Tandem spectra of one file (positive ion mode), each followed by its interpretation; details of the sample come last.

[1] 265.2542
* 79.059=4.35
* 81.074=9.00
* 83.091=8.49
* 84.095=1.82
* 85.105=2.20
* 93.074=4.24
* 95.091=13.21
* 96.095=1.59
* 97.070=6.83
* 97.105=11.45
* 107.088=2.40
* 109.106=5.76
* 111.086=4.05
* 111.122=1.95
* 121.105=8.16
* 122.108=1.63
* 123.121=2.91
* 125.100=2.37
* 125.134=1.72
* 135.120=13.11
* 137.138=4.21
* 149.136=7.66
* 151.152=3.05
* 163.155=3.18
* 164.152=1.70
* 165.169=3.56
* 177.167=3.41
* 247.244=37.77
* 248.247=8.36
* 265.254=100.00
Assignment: The ion is C18H33O+. This scan alone may not settle the call. It comes off at 7.5 min.

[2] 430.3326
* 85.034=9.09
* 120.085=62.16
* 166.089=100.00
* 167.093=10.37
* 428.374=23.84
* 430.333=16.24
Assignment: The ion is C27H44NO3+. This scan alone may not settle the call. Much of the strong signal is not assigned to this ion. It comes off at 7.5 min.

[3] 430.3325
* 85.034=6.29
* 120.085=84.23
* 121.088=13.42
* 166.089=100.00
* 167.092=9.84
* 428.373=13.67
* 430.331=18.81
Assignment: The ion is C27H44NO3+. This scan alone may not settle the call. Much of the strong signal is not assigned to this ion. It comes off at 7.5 min.

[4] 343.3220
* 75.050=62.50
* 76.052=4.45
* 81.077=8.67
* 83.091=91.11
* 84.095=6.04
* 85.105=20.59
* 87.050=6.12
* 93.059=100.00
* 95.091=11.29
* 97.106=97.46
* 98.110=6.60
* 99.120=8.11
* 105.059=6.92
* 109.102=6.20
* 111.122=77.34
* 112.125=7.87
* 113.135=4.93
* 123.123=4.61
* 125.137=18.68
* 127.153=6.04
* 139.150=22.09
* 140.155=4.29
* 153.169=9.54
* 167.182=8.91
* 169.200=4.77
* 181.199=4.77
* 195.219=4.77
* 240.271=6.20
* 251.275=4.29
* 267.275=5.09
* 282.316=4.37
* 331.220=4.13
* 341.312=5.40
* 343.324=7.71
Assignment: Ion formula probably C21H43O3+. This scan alone may not settle the call. Much of the strong signal is not assigned to this ion. It comes off at 7.5 min.

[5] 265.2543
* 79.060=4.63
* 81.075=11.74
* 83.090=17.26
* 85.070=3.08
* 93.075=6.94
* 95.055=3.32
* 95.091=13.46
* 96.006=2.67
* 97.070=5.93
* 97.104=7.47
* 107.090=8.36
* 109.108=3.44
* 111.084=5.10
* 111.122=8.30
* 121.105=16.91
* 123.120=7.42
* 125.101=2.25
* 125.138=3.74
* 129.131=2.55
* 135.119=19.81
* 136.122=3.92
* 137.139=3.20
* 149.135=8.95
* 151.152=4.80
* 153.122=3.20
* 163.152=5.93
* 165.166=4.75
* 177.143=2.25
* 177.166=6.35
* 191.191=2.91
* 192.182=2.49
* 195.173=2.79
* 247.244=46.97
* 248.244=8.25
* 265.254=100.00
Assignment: The ion is C18H33O+. This scan alone may not settle the call. It comes off at 7.5 min.

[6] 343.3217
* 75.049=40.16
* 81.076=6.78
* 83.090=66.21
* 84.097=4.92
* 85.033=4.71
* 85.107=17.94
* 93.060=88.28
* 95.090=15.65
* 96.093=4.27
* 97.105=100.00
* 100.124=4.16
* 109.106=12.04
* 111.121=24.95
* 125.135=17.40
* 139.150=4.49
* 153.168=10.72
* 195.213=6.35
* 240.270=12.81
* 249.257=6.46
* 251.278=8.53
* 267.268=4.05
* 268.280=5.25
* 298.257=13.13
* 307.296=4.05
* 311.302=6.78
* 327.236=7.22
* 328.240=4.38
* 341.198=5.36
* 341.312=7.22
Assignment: Ion formula probably C21H43O3+. This scan alone may not settle the call. Much of the strong signal is not assigned to this ion. It comes off at 7.5 min.

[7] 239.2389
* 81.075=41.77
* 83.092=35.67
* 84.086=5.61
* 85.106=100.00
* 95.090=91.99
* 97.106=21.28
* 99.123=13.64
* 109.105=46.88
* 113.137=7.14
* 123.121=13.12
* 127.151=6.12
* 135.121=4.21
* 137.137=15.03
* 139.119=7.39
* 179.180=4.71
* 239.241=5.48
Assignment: Ion formula probably C16H31O+. Much of the strong signal is not assigned to this ion. It comes off at 7.5 min.

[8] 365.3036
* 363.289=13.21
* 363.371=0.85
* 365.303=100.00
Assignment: Ion formula probably C23H41O3+. This scan alone may not settle the call. It comes off at 7.5 min.

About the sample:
Source: Homo sapiens
Instrument: impact
Material: feces
Time: day 2
Extract: ethanol-water (9:1)
Method: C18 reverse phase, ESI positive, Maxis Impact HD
Clinical group: healthy
Title: Malawi Legume Study
Accession: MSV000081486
